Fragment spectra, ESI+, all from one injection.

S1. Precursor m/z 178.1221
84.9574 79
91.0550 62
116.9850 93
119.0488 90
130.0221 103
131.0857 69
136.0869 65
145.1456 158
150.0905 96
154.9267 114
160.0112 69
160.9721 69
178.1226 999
Ion formula probably C11H16NO+. It comes off at 4.4 min.

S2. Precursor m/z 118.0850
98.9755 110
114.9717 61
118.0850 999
Ion formula probably C5H12NO2+. It comes off at 4.4 min.

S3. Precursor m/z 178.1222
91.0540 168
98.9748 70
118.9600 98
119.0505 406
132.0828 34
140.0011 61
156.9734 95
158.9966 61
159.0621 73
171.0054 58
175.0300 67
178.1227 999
The ion is C11H16NO+. It comes off at 4.4 min.

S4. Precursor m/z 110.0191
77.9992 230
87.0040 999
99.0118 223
Reads as magnesium adduct ion (MgC2H7O2Na+). This scan alone may not settle the call. Estimated probability 0.79. It comes off at 4.4 min.

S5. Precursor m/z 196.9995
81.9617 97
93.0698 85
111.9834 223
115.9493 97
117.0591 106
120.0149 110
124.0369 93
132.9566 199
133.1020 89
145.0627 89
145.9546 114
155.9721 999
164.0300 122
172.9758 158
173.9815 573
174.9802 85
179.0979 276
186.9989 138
Likely inorganic or metal-containing ion. This scan alone may not settle the call. Estimated probability 0.75. It comes off at 4.4 min.

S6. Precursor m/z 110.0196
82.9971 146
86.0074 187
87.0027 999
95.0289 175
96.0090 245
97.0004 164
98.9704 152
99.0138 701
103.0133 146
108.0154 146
Reads as magnesium adduct ion (MgC2H7O2Na+). This scan alone may not settle the call. Estimated probability 0.80. It comes off at 4.5 min.

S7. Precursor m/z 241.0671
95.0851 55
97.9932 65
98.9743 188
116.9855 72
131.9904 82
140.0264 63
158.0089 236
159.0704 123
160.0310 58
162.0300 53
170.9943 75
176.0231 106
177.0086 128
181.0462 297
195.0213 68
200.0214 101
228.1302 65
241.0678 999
The ion is C9H14NaO6+. This scan alone may not settle the call. It comes off at 4.5 min.

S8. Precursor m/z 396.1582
106.0666 155
146.0560 127 C4H8N3O3+
159.0628 97
160.0428 185 C6H10NO2S+
187.0530 142
192.1011 208 C11H14NO2+
200.0331 111
201.0671 229 C8H13N2O2S+
220.0956 139 C12H14NO3+
231.0909 102 C16H11N2+
237.1233 439 C12H17N2O3+
247.1088 162 C10H19N2O3S+
259.0701 103 C13H11N2O4+
261.0930 102 C15H17O2S+
299.1328 132
333.0924 485
379.1311 319 C18H23N2O5S+ (NH3 lost)
396.1559 999 C18H26N3O5S+ precursor
Likely formula C18H25N3O5S ([M+H]+, ion C18H26N3O5S+). Likely class: Carboxylic acids and derivatives. Estimated probability 0.91. It comes off at 4.5 min.
Structure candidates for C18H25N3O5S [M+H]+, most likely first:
CCOC(=O)C(NC(=O)C(N)c1ccccc1)C1NC(C(=O)O)C(C)(C)S1 (in silico) (0.22)
none of these (0.78)

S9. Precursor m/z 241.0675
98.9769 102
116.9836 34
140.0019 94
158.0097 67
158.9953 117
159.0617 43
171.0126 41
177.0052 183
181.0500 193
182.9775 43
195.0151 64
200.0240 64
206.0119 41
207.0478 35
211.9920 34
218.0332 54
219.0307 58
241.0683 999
Ion formula probably C9H14NaO6+. It comes off at 4.5 min.

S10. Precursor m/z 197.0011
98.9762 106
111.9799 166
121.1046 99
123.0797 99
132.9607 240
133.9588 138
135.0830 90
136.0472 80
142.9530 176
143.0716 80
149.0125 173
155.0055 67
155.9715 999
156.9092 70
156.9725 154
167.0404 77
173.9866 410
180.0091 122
Likely inorganic or metal-containing ion. Estimated probability 0.80. It comes off at 4.6 min.

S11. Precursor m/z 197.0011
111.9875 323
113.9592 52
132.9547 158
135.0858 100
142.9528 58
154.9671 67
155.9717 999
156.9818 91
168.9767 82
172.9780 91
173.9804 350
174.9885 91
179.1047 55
Likely inorganic or metal-containing ion. Estimated probability 0.80. It comes off at 4.6 min.

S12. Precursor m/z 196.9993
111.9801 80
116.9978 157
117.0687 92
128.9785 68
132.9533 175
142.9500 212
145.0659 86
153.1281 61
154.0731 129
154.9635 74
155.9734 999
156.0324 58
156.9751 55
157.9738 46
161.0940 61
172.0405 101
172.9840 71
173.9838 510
Likely inorganic or metal-containing ion. Estimated probability 0.80. It comes off at 4.6 min.

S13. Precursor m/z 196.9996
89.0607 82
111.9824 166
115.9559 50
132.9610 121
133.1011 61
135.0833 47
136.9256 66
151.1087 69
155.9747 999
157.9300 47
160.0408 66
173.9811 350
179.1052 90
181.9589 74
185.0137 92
Likely inorganic or metal-containing ion. Estimated probability 0.80. It comes off at 4.7 min.

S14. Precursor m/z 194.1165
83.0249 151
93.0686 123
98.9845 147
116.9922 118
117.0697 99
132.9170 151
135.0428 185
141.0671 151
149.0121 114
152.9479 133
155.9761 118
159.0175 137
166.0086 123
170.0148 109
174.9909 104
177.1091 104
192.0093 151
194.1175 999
Ion formula probably C11H16NO2+. This scan alone may not settle the call. Much of the strong signal is not assigned to this ion. It comes off at 4.7 min.

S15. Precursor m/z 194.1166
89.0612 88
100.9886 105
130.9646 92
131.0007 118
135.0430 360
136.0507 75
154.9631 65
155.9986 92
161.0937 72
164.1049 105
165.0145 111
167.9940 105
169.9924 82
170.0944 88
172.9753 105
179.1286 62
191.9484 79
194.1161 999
Ion formula probably C11H16NO2+. This scan alone may not settle the call. It comes off at 4.7 min.

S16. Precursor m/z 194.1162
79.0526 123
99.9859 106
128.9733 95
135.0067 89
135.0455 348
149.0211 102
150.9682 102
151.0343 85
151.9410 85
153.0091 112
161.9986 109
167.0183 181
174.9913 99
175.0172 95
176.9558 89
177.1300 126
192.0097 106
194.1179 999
Ion formula probably C11H16NO2+. This scan alone may not settle the call. It comes off at 4.7 min.

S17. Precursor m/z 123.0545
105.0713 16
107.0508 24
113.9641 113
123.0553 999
Ion formula probably C6H7N2O+. It comes off at 4.8 min.

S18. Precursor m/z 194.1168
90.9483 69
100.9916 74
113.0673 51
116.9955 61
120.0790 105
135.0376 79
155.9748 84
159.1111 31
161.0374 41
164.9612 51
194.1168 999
Ion formula probably C11H16NO2+. It comes off at 4.8 min.

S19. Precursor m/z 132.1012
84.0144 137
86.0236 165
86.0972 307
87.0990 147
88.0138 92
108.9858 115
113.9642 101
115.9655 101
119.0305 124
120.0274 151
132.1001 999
Likely formula C6H13NO2 ([M+H]+, ion C6H14NO2+). It comes off at 4.8 min.

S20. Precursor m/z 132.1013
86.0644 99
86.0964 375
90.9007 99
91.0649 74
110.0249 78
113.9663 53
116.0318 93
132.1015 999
Likely formula C6H13NO2 ([M+H]+, ion C6H14NO2+). It comes off at 4.8 min.

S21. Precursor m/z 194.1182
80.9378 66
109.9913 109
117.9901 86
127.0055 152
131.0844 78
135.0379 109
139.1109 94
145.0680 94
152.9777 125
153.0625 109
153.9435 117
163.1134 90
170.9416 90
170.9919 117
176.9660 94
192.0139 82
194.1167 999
Ion formula probably C11H16NO2+. This scan alone may not settle the call. It comes off at 4.8 min.

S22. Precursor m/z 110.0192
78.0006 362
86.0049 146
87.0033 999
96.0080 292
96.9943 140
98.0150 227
Reads as magnesium adduct ion (MgC2H7O2Na+). This scan alone may not settle the call. Estimated probability 0.79. It comes off at 4.8 min.

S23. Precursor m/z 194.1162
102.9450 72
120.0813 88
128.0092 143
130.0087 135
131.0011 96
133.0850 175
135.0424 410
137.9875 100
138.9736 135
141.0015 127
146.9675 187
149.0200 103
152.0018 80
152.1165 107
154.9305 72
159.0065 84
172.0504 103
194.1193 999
Precursor loses C3H9N to 135.0424. It comes off at 4.9 min.

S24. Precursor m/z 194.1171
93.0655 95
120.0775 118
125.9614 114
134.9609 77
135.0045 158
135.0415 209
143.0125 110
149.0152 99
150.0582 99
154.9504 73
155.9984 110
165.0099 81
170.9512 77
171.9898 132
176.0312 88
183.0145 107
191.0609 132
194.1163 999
Ion formula probably C11H16NO2+. Much of the strong signal is not assigned to this ion. It comes off at 4.9 min.

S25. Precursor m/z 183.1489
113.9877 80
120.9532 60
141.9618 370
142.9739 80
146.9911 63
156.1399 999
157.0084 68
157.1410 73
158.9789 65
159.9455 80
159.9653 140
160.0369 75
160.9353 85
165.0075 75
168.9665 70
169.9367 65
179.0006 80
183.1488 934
The ion is C10H19N2O+. This scan alone may not settle the call. Much of the strong signal is not assigned to this ion. It comes off at 4.9 min.

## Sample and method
Species: Mus musculus
Acquired on: maXis
Sample: health: autism spectrum disorder model
Study: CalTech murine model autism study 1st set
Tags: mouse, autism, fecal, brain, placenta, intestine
